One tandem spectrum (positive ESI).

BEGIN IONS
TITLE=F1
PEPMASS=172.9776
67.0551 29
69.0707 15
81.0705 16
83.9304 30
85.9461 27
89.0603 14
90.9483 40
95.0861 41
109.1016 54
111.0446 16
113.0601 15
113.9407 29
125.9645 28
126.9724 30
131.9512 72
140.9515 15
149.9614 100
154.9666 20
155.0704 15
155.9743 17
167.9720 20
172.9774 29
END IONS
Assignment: Reads as inorganic or metal-containing ion. This scan alone may not settle the call. It comes off at 1.5 min.

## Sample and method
Species: Mus musculus
MS platform: Q-Exactive
Study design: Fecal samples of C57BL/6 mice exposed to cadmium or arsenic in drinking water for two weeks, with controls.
Method: nanoLC Q-Exactive positive DDA
Material: feces
Medium: drinking water
Strain: C57BL/6
Time: 2 weeks exposure
Data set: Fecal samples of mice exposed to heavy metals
